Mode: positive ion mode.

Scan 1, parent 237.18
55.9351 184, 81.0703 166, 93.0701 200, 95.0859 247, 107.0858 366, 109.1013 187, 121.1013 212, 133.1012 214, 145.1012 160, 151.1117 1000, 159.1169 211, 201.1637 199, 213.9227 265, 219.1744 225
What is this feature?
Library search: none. No formula scored well. Eluted at 2.8 min.

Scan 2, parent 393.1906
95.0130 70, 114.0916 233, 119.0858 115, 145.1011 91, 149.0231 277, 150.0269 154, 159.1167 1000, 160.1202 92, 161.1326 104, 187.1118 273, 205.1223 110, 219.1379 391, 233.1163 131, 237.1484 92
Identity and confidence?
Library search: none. No formula scored well. Small ions: 161.1326 C12H17+, 119.0858 C9H11+, 114.0916 C6H12NO+, 95.0130 C5H3O2+. Eluted at 2.8 min.

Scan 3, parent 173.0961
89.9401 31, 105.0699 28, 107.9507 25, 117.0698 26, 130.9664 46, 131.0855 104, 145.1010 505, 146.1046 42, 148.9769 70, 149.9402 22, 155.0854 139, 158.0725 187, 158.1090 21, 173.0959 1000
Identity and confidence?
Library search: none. No formula scored well. Small ions: 155.0854 C12H11+, 117.0698 C9H9+, 105.0699 C8H9+. Eluted at 2.8 min.

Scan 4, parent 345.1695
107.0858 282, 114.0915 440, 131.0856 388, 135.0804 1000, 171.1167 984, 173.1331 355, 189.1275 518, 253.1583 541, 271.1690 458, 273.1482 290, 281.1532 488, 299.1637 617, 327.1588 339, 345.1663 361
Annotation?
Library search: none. No formula scored well. Small ions: 173.1331 C13H17+, 171.1167 C13H15+, 135.0804 C9H11O+, 114.0915 C6H12NO+, 107.0858 C8H11+. Eluted at 2.8 min.

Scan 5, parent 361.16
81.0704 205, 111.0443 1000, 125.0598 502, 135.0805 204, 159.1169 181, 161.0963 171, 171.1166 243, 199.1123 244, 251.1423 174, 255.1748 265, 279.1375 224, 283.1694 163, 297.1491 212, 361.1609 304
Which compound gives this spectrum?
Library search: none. No formula scored well. Small ions: 171.1166 C13H15+, 135.0805 C9H11O+, 125.0598 C7H9O2+, 111.0443 C6H7O2+, 81.0704 C6H9+. Eluted at 2.9 min.

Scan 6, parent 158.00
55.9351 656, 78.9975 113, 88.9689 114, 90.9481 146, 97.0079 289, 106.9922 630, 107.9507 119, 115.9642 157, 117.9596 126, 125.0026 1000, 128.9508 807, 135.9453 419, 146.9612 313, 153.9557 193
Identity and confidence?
Likely inorganic or metal-containing ion. Confidence 0.80. Eluted at 2.9 min.

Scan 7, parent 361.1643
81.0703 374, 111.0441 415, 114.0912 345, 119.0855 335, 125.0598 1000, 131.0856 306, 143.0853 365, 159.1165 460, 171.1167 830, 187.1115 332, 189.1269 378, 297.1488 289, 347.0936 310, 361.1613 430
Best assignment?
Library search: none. No formula scored well. Small ions: 171.1167 C13H15+, 143.0853 C11H11+, 125.0598 C7H9O2+, 119.0855 C9H11+, 114.0912 C6H12NO+, 111.0441 C6H7O2+, 81.0703 C6H9+. Eluted at 2.9 min.

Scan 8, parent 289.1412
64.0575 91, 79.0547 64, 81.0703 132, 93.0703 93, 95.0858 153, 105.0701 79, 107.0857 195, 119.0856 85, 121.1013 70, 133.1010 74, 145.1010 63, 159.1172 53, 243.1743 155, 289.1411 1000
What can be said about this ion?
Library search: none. No formula scored well. Small ions: 119.0856 C9H11+, 107.0857 C8H11+, 105.0701 C8H9+, 95.0858 C7H11+, 93.0703 C7H9+, 81.0703 C6H9+, 79.0547 C6H7+. Eluted at 2.9 min.

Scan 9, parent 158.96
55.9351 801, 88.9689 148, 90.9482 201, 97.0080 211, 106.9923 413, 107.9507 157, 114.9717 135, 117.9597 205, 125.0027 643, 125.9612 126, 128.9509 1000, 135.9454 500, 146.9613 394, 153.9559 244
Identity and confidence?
Likely inorganic or metal-containing ion. Confidence 0.80. Eluted at 3.0 min.

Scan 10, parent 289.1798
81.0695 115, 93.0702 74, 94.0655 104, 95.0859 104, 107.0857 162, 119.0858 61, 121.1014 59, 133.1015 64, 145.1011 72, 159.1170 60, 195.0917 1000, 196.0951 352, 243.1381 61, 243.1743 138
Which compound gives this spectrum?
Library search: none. No formula scored well. Small ions: 119.0858 C9H11+, 107.0857 C8H11+, 95.0859 C7H11+, 94.0655 C6H8N+, 93.0702 C7H9+, 81.0695 C6H9+. Eluted at 3.0 min.

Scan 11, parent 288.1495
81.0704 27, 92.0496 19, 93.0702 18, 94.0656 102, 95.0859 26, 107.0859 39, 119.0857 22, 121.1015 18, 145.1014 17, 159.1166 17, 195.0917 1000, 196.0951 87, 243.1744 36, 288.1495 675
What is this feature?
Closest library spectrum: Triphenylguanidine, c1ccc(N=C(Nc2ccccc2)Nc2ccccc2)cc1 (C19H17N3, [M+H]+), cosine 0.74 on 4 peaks; too weak to name it. No formula scored well. Small ions: 94.0656 C6H8N+. Eluted at 3.0 min.

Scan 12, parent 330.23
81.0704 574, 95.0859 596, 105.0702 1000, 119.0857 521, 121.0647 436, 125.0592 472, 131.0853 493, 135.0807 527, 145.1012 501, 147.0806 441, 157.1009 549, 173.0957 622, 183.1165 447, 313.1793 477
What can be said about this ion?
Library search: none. No formula scored well. Small ions: 121.0647 C8H9O+, 119.0857 C9H11+, 105.0702 C8H9+, 95.0859 C7H11+, 81.0704 C6H9+. Eluted at 3.0 min.

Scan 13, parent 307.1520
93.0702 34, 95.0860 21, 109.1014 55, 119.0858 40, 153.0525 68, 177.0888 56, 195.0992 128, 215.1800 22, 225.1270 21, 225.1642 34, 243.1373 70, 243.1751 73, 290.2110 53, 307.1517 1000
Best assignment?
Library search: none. No formula scored well. Small ions: 119.0858 C9H11+, 109.1014 C8H13+, 95.0860 C7H11+, 93.0702 C7H9+. Eluted at 3.0 min.

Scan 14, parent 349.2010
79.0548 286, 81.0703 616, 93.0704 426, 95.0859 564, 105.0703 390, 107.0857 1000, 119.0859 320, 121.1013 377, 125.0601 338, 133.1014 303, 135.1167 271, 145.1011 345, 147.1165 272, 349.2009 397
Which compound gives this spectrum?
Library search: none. No formula scored well. Small ions: 125.0601 C7H9O2+, 119.0859 C9H11+, 107.0857 C8H11+, 105.0703 C8H9+, 95.0859 C7H11+, 93.0704 C7H9+, 81.0703 C6H9+, 79.0548 C6H7+. Eluted at 3.0 min.

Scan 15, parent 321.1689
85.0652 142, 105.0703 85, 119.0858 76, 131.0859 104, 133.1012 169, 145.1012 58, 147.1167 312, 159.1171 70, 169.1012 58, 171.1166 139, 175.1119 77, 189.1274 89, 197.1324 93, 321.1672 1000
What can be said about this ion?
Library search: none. No formula scored well. Small ions: 171.1166 C13H15+, 169.1012 C13H13+, 119.0858 C9H11+, 105.0703 C8H9+, 85.0652 C5H9O+. Eluted at 3.0 min.

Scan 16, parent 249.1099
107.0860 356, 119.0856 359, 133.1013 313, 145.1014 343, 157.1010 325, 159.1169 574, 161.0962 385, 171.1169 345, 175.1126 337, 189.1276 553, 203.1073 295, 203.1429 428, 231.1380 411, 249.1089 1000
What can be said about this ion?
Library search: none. No formula scored well. Small ions: 119.0856 C9H11+, 107.0860 C8H11+. Eluted at 3.0 min.

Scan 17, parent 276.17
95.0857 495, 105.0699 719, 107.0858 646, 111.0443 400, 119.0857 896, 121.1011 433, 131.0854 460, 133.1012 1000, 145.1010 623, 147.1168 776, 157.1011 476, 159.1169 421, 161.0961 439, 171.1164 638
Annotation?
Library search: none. No formula scored well. Small ions: 171.1164 C13H15+, 157.1011 C12H13+, 119.0857 C9H11+, 111.0443 C6H7O2+, 107.0858 C8H11+, 105.0699 C8H9+, 95.0857 C7H11+. Eluted at 3.1 min.

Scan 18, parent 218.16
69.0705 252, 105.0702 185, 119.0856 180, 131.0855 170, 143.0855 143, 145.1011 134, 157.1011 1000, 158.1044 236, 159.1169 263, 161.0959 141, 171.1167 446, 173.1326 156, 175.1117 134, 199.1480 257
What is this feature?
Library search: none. No formula scored well. Eluted at 3.1 min.

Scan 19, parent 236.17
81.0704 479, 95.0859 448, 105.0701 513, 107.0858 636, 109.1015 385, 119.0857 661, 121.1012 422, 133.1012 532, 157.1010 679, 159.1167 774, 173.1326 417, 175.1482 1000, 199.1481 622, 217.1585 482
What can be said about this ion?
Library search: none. No formula scored well. Eluted at 3.1 min.

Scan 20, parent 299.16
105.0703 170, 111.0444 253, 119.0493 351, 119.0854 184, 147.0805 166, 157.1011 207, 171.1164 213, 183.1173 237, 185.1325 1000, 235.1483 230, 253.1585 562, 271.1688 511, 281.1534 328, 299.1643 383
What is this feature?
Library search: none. No formula scored well. Small ions: 157.1011 C12H13+, 119.0854 C9H11+, 111.0444 C6H7O2+, 105.0703 C8H9+. Eluted at 3.1 min.

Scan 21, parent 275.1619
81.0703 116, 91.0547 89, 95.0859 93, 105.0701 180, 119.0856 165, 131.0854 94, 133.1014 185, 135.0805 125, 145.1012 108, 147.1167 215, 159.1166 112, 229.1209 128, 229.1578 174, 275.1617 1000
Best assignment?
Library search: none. No formula scored well. Small ions: 135.0805 C9H11O+, 119.0856 C9H11+, 105.0701 C8H9+, 95.0859 C7H11+, 91.0547 C7H7+, 81.0703 C6H9+. Possible markers: 91.0547 (benzyl or tropylium). Eluted at 3.1 min.

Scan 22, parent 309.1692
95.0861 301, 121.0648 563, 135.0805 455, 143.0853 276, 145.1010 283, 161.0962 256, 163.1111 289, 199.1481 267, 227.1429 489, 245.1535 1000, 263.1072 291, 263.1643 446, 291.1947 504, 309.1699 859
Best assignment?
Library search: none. No formula scored well. Small ions: 143.0853 C11H11+, 135.0805 C9H11O+, 121.0648 C8H9O+, 95.0861 C7H11+. Eluted at 3.1 min.

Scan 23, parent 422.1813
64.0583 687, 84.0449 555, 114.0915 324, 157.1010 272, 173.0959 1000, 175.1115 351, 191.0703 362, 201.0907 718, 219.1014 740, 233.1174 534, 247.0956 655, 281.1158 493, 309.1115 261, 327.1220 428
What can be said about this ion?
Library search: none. No formula scored well. Small ions: 157.1010 C12H13+, 114.0915 C6H12NO+, 84.0449 C4H6NO+. Possible markers: 84.0449 (glutamate or glutamine fragment). Eluted at 3.1 min.

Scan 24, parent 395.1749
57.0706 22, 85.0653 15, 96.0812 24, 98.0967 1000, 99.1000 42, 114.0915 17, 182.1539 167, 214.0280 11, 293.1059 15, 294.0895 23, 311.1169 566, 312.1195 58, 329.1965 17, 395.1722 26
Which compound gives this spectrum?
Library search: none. No formula scored well. Small ions: 98.0967 C6H12N+. Eluted at 3.2 min.

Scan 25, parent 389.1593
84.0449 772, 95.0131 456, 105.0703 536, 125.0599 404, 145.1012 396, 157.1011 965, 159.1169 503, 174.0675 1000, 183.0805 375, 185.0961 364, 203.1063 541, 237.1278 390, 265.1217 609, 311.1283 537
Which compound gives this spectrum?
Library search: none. No formula scored well. Small ions: 157.1011 C12H13+, 125.0599 C7H9O2+, 105.0703 C8H9+, 95.0131 C5H3O2+, 84.0449 C4H6NO+. Possible markers: 84.0449 (glutamate or glutamine fragment). Eluted at 3.2 min.

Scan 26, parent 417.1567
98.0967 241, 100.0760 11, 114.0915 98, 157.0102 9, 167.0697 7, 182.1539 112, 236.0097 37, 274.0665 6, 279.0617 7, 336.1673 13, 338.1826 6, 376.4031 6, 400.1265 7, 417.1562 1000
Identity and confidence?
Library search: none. No formula scored well. Small ions: 114.0915 C6H12NO+, 98.0967 C6H12N+. Eluted at 3.2 min.

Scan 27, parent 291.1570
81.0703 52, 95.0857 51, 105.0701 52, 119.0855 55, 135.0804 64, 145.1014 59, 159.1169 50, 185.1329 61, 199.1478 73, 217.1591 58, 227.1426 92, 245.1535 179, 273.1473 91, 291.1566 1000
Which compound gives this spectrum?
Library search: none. No formula scored well. Small ions: 135.0804 C9H11O+, 119.0855 C9H11+, 105.0701 C8H9+, 95.0857 C7H11+, 81.0703 C6H9+. Eluted at 3.2 min.

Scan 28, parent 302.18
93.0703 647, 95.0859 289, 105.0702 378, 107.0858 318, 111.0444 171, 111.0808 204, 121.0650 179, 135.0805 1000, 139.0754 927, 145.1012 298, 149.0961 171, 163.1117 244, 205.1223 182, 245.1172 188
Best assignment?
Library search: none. No formula scored well. Small ions: 111.0808 C7H11O+, 111.0444 C6H7O2+, 107.0858 C8H11+, 95.0859 C7H11+, 93.0703 C7H9+. Eluted at 3.2 min.

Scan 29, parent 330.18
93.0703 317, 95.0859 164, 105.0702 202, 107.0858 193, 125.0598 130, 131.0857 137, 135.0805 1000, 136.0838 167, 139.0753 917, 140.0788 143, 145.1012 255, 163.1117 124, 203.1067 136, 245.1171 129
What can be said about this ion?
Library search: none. No formula scored well. Small ions: 163.1117 C11H15O+, 135.0805 C9H11O+, 125.0598 C7H9O2+, 107.0858 C8H11+, 105.0702 C8H9+, 95.0859 C7H11+, 93.0703 C7H9+. Eluted at 3.2 min.

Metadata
Species: Euphorbiaceae
Mass spectrometer: Q-Exactive Plus
Study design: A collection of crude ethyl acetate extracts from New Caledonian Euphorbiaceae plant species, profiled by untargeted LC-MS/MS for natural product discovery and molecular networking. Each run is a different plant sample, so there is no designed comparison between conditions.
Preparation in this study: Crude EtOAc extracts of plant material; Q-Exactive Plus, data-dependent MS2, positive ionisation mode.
Material: plant crude extract
Extract: ethyl acetate
Method: Q-Exactive Plus, ddMS2, positive mode
Setting: New Caledonia
Project: New Caledonian Euphorbiaceae part1
